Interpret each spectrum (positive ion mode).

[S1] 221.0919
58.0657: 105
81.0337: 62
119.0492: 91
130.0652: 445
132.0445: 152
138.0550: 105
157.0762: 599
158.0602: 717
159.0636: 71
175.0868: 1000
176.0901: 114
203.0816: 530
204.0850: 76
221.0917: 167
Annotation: Tentatively Oxindolylalanine, NC(CC1C(=O)Nc2ccccc21)C(=O)O (C11H12N2O3, [M+H]+). It comes off at 0.4 min.
Chance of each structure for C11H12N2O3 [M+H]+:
Oxindolylalanine, NC(CC1C(=O)Nc2ccccc21)C(=O)O, p=0.60
O=C(O)C1CC2c3ccccc3NOC2N1, p=0.04
2-(3-amino-2-oxo-3,4-dihydro-1H-quinolin-4-yl)acetic acid, NC1C(=O)Nc2ccccc2C1CC(=O)O, p=0.04
O=C(O)C1CC2(O)c3ccccc3NC2N1, p=0.03
something else, p=0.29
Fragment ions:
221.0917 = C11H13N2O3+ (precursor)
203.0816 = C11H11N2O2+ (loss of H2O)
175.0868 = C10H11N2O+ (loss of CH2O2)
158.0602 = C10H8NO+ (loss of CH5NO2)
157.0762 = C10H9N2+ (loss of CH2O2 + H2O)
138.0550 = C7H8NO2+ (loss of C4H5NO)
132.0445 = C8H6NO+ (loss of C3H7NO2)
130.0652 = C9H8N+ (loss of C2H5NO3)
119.0492 = C8H7O+
81.0337 = C5H5O+
58.0657 = C3H8N+

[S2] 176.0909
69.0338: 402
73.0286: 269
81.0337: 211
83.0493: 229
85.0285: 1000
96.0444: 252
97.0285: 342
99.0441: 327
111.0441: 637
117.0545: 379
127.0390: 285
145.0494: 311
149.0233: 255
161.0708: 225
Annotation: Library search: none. No confident formula. Neutral losses: CH5N to 145.0494, C3H9NO2 to 85.0285. Low-mass fragments fit 145.0494 C6H9O4+, 117.0545 C5H9O3+, 99.0441 C5H7O2+, 85.0285 C4H5O2+, 83.0493 C5H7O+, 73.0286 C3H5O2+, 69.0338 C4H5O+. It comes off at 0.8 min.

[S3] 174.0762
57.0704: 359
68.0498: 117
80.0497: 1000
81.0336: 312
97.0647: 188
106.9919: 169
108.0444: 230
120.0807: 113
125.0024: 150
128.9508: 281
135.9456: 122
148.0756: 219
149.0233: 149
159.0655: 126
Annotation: Ion C7H12NO4+, likely [M+H]+ of C7H11NO4; structure open. It comes off at 1.5 min.
Fragment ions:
108.0444 = C6H6NO+ (loss of CH6O3)
97.0647 = C6H9O+ (loss of CH3NO3)
81.0336 = C5H5O+ (loss of C2H7NO3)
80.0497 = C5H6N+ (loss of C2H6O4)
68.0498 = C4H6N+
57.0704 = C4H9+

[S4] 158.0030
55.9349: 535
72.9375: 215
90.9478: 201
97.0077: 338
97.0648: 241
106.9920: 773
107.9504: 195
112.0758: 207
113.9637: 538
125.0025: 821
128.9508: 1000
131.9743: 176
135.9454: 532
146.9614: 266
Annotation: Probably not a sample metabolite as such: iron adduct ion, FeC5H10O2+. It comes off at 2.0 min.

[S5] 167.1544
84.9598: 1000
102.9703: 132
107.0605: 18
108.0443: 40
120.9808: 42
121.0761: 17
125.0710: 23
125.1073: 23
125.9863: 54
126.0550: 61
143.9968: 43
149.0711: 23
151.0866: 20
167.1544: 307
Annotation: Best ion formula, uncertain: C10H19N2+. The call may need more than this one scan. Much of the strong signal is not assigned to this ion. It comes off at 3.0 min.

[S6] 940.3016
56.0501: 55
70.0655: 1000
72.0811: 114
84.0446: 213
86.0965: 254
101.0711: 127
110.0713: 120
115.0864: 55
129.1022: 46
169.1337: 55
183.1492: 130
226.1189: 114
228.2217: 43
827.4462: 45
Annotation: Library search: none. No confident formula. Low-mass fragments fit 169.1337 C9H17N2O+, 115.0864 C5H11N2O+, 110.0713 C5H8N3+, 101.0711 C4H9N2O+, 86.0965 C5H12N+, 84.0446 C4H6NO+, 72.0811 C4H10N+, 70.0655 C4H8N+. It comes off at 3.9 min.

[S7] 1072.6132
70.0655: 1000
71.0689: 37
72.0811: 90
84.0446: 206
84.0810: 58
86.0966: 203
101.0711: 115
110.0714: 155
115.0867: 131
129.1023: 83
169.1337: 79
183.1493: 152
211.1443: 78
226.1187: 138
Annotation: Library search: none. No confident formula. Low-mass fragments fit 169.1337 C9H17N2O+, 129.1023 C6H13N2O+, 115.0867 C5H11N2O+, 110.0714 C5H8N3+, 101.0711 C4H9N2O+, 86.0966 C5H12N+, 84.0810 C5H10N+, 84.0446 C4H6NO+, 72.0811 C4H10N+, 70.0655 C4H8N+. It comes off at 4.3 min.

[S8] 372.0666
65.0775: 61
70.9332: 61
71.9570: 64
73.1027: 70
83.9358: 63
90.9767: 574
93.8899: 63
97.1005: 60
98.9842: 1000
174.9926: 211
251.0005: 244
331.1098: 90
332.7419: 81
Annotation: Reads as inorganic or metal-containing ion. This scan alone may not settle the call. It comes off at 4.4 min.

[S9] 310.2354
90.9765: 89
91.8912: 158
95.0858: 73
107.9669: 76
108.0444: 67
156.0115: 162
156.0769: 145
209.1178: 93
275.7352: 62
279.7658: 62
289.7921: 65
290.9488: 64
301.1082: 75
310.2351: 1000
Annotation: Composition C16H33NNaO3+; not identified further. This ion alone may not settle the call. It comes off at 4.6 min.

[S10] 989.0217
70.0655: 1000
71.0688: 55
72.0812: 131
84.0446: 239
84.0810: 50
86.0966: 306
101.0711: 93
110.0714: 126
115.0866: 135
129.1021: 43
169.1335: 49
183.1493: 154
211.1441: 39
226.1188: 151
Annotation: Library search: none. No confident formula. Low-mass fragments fit 115.0866 C5H11N2O+, 110.0714 C5H8N3+, 101.0711 C4H9N2O+, 86.0966 C5H12N+, 84.0810 C5H10N+, 84.0446 C4H6NO+, 72.0812 C4H10N+, 70.0655 C4H8N+. It comes off at 4.7 min.

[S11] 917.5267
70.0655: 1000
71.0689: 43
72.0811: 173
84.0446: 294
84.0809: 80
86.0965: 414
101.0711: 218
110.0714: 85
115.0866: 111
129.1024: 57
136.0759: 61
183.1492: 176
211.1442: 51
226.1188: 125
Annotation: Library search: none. No confident formula. Low-mass fragments fit 136.0759 C8H10NO+, 129.1024 C6H13N2O+, 115.0866 C5H11N2O+, 110.0714 C5H8N3+, 101.0711 C4H9N2O+, 86.0965 C5H12N+, 84.0809 C5H10N+, 84.0446 C4H6NO+, 72.0811 C4H10N+, 70.0655 C4H8N+. It comes off at 4.8 min.

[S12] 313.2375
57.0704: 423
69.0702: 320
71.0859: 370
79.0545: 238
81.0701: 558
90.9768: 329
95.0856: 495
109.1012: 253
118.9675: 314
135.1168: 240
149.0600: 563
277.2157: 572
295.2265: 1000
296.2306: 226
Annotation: Probably FA 18:2;O2, C18H32O4, as [M+H]+. It comes off at 5.0 min.
Fragment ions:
295.2265 = C18H31O3+ (loss of H2O)
277.2157 = C18H29O2+ (loss of 2 H2O)
149.0600 = C9H9O2+
135.1168 = C10H15+
109.1012 = C8H13+
95.0856 = C7H11+
81.0701 = C6H9+
79.0545 = C6H7+
71.0859 = C5H11+
69.0702 = C5H9+
57.0704 = C4H9+

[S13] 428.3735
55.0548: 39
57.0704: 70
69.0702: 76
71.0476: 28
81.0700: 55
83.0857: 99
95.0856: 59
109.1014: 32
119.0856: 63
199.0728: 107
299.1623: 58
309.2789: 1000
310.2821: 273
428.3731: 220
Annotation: [M]+ of C25H50NO4; a weak lead is CCCCCCCCC=CCCCCCCCC(=O)OCC[N+](C)(CCO)CCO or something close to it. It comes off at 5.4 min.
Chance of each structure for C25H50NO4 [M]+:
CCCCCCCCC=CCCCCCCCC(=O)OCC[N+](C)(CCO)CCO, p=0.55
something else, p=0.45
Fragment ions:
428.3731 = C25H50NO4+ (precursor)
309.2789 = C20H37O2+
119.0856 = C9H11+
95.0856 = C7H11+
83.0857 = C6H11+
81.0700 = C6H9+
69.0702 = C5H9+
57.0704 = C4H9+

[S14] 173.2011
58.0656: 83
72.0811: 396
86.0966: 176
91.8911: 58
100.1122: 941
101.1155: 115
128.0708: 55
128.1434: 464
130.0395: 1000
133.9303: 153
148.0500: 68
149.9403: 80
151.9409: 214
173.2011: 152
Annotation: Ion C10H25N2+, likely [M+H]+ of C10H24N2; structure open. Class: Organonitrogen compounds. It comes off at 6.9 min.
Fragment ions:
173.2011 = C10H25N2+ (precursor)
128.1434 = C8H18N+ (loss of C2H7N)
100.1122 = C6H14N+ (loss of C4H11N)
86.0966 = C5H12N+ (loss of C5H13N)
72.0811 = C4H10N+
58.0656 = C3H8N+

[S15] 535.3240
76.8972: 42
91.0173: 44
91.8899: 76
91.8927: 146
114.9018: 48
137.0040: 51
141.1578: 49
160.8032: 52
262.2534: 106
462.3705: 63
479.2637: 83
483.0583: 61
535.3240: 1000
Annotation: Best ion formula, uncertain: C28H48NaO8+. This ion alone may not settle the call. It comes off at 6.9 min.

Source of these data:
Source: Homo sapiens
Acquired on: Q Exactive
Sample metadata: material: human milk
MassIVE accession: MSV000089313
